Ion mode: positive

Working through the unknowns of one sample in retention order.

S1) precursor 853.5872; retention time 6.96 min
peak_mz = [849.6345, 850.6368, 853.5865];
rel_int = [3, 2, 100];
Ion formula probably C42H86NaO15+. This ion alone may not settle the call.

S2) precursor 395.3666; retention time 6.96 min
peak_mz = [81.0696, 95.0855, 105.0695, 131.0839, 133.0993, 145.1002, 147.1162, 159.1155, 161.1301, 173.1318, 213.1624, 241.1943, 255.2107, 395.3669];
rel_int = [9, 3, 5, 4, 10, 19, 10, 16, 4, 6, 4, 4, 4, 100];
Assigned ions: 147.1162 C11H15+, 145.1002 C11H13+. Ion formula probably C29H47+. Likely class: Steroids and steroid derivatives. (p = 0.88).
Ranked candidates: Ikshusterol, CCC(CCC(C)C1CCC2C3C(O)C=C4CC(O)CCC4(C)C3CCC12C)C(C)C as [M+H-2H2O]+: 0.19; Stigmast-4-ene-3,6-diol, CCC(CCC(C)C1CCC2C3CC(O)C4=CC(O)CCC4(C)C3CCC12C)C(C)C as [M+H-2H2O]+: 0.04; CCC(CCC(C)C1CCC2C3C=CC4=CC=CCC4(C)C3CCC12C)C(C)C as [M+H]+: 0.04; something else: 0.73

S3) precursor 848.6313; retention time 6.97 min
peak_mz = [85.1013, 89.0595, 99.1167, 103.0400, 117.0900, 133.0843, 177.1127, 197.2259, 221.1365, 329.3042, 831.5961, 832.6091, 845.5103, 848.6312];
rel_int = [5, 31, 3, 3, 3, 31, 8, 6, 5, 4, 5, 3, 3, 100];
Ion formula probably C42H90NO15+. A better scan would help confirm this. (p = 0.73).
Ranked candidates for C42H86O15 [M+NH4]+: CCCCCCCCCCCCCCOCCOCCOCCOCCOCCOCCOCCOCCOCCOCCOCCOCCOCCOCCO: 0.24; something else: 0.76

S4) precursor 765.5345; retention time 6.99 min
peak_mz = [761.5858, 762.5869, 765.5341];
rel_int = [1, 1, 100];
Ion formula probably C38H78NaO13+. This ion alone may not settle the call.

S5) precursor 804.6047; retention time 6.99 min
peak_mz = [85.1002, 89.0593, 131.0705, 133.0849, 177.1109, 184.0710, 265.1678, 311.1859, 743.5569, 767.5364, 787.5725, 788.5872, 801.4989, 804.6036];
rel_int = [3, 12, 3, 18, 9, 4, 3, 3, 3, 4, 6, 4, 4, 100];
C40H86NO14+; most likely C40H82O14 as [M+NH4]+. No structure assigned. A better scan would help confirm this. (p = 0.72).
Ranked candidates for C40H82O14 [M+NH4]+: CCCCCCCCCCCCCCOCCOCCOCCOCCOCCOCCOCCOCCOCCOCCOCCOCCOCCO: 0.23; something else: 0.77

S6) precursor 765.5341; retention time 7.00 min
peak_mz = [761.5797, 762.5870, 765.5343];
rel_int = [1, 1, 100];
Ion formula probably C38H78NaO13+. This ion alone may not settle the call.

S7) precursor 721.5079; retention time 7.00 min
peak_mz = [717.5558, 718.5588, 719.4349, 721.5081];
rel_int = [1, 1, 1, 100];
Composition C36H74NaO12+; not identified further. This ion alone may not settle the call.

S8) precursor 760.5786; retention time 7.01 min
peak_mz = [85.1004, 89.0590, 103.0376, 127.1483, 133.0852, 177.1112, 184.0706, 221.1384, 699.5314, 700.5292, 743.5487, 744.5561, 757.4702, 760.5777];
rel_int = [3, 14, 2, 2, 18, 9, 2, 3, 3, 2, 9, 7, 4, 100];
Precursor loses NH3 to 743.5487. Tentatively CCCCCCCCCCCCCCOCCOCCOCCOCCOCCOCCOCCOCCOCCOCCOCCOCCO or a related isomer (C38H78O13, [M+NH4]+). Likely class: Organooxygen compounds. (p = 0.50).
Ranked candidates for C38H78O13 [M+NH4]+: CCCCCCCCCCCCCCOCCOCCOCCOCCOCCOCCOCCOCCOCCOCCOCCOCCO: 0.40; something else: 0.60

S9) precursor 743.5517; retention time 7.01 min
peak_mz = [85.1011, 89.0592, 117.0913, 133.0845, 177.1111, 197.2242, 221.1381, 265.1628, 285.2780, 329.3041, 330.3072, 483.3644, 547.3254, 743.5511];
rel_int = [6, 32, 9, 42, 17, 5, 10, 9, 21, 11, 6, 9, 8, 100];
C38H79O13+; most likely C38H78O13 as [M+H]+. No structure assigned. Likely class: Organooxygen compounds. (p = 0.79).
Ranked candidates for C38H78O13 [M+H]+: CCCCCCCCCCCCCCOCCOCCOCCOCCOCCOCCOCCOCCOCCOCCOCCOCCO: 0.46; something else: 0.54

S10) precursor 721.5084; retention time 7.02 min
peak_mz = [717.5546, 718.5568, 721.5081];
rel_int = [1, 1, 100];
Composition C36H74NaO12+; not identified further. This ion alone may not settle the call.

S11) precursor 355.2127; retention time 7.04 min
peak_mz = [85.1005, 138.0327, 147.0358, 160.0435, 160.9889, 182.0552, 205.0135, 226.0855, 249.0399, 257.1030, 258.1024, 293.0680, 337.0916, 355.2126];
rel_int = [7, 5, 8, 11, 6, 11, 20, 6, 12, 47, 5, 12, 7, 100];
Low-mass fragments fit 85.1005 C6H13+.

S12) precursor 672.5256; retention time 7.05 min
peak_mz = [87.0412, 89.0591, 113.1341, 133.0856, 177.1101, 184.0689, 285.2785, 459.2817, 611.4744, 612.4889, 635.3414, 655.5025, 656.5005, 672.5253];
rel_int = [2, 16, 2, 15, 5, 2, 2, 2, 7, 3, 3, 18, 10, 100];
Ion formula probably C34H74NO11+. A better scan would help confirm this.

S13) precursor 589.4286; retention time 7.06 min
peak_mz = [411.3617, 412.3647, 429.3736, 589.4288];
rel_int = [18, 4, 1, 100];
Ion formula probably C30H62NaO9+. This ion alone may not settle the call.

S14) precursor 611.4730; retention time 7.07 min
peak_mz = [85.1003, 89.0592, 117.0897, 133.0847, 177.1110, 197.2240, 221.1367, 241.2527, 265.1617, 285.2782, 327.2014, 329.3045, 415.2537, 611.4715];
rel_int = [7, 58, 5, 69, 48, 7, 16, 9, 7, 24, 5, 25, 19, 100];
[M+H]+ of C32H66O10; probably CCCCCCCCCCCCCCOCCOCCOCCOCCOCCOCCOCCOCCOCCO or a near isomer. Likely class: Organooxygen compounds. (p = 0.72).
Ranked candidates for C32H66O10 [M+H]+: CCCCCCCCCCCCCCOCCOCCOCCOCCOCCOCCOCCOCCOCCO: 0.72; something else: 0.28

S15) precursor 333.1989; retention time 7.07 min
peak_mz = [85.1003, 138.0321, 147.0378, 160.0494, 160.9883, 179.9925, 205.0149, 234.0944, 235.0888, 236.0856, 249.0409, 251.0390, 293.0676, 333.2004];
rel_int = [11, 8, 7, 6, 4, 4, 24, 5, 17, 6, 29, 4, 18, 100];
Likely calcium adduct ion: CaC13H33N4OS+. (p = 0.53)

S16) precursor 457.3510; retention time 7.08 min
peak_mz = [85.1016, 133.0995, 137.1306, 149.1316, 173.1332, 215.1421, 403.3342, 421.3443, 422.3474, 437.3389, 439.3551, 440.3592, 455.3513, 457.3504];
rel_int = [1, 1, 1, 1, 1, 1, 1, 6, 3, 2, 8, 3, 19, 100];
Low-mass fragments fit 149.1316 C11H17+, 85.1016 C6H13+.

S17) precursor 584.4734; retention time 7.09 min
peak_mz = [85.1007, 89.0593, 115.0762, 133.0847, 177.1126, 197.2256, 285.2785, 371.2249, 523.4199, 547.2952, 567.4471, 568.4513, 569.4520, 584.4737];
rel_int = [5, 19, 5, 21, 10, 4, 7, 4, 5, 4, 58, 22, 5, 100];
Precursor loses NH3 to 567.4471. Tentatively CCCCCCCCCCCCCCOCCOCCOCCOCCOCCOCCOCCOCCO or a related isomer (C30H62O9, [M+NH4]+). Likely class: Organooxygen compounds. (p = 0.50).
Ranked candidates for C30H62O9 [M+NH4]+: CCCCCCCCCCCCCCOCCOCCOCCOCCOCCOCCOCCOCCO: 0.50; something else: 0.50

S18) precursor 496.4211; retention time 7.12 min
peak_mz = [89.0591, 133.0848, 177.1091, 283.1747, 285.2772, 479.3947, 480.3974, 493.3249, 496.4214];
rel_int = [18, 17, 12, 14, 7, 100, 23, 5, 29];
Precursor loses NH3 to 479.3947. Ion formula probably C26H58NO7+. A better scan would help confirm this. (p = 0.73).
Ranked candidates for C26H54O7 [M+NH4]+: 3,6,9,12,15,18-Hexaoxadotriacontan-1-ol, CCCCCCCCCCCCCCOCCOCCOCCOCCOCCOCCO: 0.24; something else: 0.76

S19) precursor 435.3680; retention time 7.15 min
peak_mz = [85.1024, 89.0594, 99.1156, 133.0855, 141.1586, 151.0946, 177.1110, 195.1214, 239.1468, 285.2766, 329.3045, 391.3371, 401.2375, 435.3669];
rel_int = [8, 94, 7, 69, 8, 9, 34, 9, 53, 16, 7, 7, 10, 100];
C24H51O6+; most likely C24H50O6 as [M+H]+. No structure assigned. A better scan would help confirm this. (p = 0.81).
Ranked candidates for C24H50O6 [M+H]+: CCCCCCCCCCCCCCOCCOCCOCCOCCOCCO: 0.31; CCCCCCCCOCCOCCOCCOCCOCCOCCCCCC: 0.14; something else: 0.55

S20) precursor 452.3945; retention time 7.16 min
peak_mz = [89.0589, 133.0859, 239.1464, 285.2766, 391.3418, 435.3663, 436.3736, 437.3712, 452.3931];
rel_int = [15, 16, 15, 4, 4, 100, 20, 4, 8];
Precursor loses NH3 to 435.3663. Tentatively CCCCCCCCCCCCCCOCCOCCOCCOCCOCCO or a related isomer (C24H50O6, [M+NH4]+). Likely class: Organooxygen compounds. (p = 0.66).
Ranked candidates for C24H50O6 [M+NH4]+: CCCCCCCCCCCCCCOCCOCCOCCOCCOCCO: 0.66; something else: 0.34

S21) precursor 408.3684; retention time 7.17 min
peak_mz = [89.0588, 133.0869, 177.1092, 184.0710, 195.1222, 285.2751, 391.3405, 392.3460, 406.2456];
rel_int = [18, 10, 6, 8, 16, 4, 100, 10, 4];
Precursor loses NH3 to 391.3405. Low-mass fragments fit 89.0588 C4H9O2+.

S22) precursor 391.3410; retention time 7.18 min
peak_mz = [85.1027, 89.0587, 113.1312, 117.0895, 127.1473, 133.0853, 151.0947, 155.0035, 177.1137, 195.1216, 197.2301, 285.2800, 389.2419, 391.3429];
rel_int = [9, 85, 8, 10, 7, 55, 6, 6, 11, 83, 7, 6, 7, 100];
C22H47O5+; most likely C22H46O5 as [M+H]+. No structure assigned. A better scan would help confirm this. (p = 0.77).
Ranked candidates for C22H46O5 [M+H]+: 2-[2-[2-(2-tetradecoxyethoxy)ethoxy]ethoxy]ethanol, CCCCCCCCCCCCCCOCCOCCOCCOCCO: 0.27; 2-[2-[2-(2-tetradecan-6-yloxyethoxy)ethoxy]ethoxy]ethanol, CCCCCCCCC(CCCCC)OCCOCCOCCOCCO: 0.05; 1-[2-[2-[2-(2-hexoxyethoxy)ethoxy]ethoxy]ethoxy]octane, CCCCCCCCOCCOCCOCCOCCOCCCCCC: 0.05; 1-[2-[2-[2-(2-heptoxyethoxy)ethoxy]ethoxy]ethoxy]heptane, CCCCCCCOCCOCCOCCOCCOCCCCCCC: 0.04; 2-[2-[2-(2-tetradecan-4-yloxyethoxy)ethoxy]ethoxy]ethanol, CCCCCCCCCCC(CCC)OCCOCCOCCOCCO: 0.03; something else: 0.56

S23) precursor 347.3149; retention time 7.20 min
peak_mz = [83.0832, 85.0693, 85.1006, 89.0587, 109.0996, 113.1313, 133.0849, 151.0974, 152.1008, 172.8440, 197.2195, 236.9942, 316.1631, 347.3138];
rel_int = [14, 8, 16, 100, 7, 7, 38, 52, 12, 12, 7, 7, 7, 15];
C20H43O4+; most likely C20H42O4 as [M+H]+. No structure assigned. Likely class: Organooxygen compounds. (p = 0.87).
Ranked candidates for C20H42O4 [M+H]+: 2-[2-(2-tetradecoxyethoxy)ethoxy]ethanol, CCCCCCCCCCCCCCOCCOCCOCCO: 0.43; 2-[2-(2-tetradecan-5-yloxyethoxy)ethoxy]ethanol, CCCCCCCCCC(CCCC)OCCOCCOCCO: 0.04; 1-[2-[2-(2-hexoxyethoxy)ethoxy]ethoxy]octane, CCCCCCCCOCCOCCOCCOCCCCCC: 0.03; 2-[2-(2-tetradecan-7-yloxyethoxy)ethoxy]ethanol, CCCCCCCC(CCCCCC)OCCOCCOCCO: 0.03; something else: 0.47

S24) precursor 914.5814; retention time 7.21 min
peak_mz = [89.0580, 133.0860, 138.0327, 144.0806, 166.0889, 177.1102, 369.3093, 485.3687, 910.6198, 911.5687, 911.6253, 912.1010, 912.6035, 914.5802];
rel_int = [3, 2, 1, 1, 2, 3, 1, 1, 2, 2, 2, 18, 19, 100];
Low-mass fragments fit 144.0806 C10H10N+, 133.0860 C6H13O3+.

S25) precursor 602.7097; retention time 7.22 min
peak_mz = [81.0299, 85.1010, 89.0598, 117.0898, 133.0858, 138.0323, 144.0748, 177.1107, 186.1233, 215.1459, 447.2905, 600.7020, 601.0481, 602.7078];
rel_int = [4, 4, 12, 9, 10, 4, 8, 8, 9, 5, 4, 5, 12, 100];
Low-mass fragments fit 133.0858 C6H13O3+, 89.0598 C4H9O2+, 85.1010 C6H13+.

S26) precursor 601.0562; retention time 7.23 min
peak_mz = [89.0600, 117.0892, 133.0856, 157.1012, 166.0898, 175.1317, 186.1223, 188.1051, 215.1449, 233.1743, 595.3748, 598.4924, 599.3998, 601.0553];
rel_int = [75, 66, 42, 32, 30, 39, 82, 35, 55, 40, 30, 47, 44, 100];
Low-mass fragments fit 157.1012 C12H13+, 133.0856 C6H13O3+, 89.0600 C4H9O2+.

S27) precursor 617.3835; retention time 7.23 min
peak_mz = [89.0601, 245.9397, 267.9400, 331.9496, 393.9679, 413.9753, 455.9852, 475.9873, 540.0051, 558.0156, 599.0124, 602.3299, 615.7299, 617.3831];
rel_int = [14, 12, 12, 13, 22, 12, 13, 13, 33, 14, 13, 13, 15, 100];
Low-mass fragments fit 89.0601 C4H9O2+.

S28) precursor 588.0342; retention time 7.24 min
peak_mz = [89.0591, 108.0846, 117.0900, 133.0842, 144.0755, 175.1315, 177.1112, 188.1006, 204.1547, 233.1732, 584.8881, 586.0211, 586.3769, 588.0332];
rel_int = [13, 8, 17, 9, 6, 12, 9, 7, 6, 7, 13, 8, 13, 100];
Low-mass fragments fit 89.0591 C4H9O2+.

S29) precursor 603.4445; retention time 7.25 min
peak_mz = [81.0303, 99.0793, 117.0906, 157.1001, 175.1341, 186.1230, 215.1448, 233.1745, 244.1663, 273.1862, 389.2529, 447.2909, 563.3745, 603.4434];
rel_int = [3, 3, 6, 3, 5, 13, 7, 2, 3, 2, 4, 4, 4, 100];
Peaks explained: 447.2909 C21H44NaO8+, 117.0906 C6H13O2+, 99.0793 C6H11O+. Ion formula probably C31H64NaO9+.
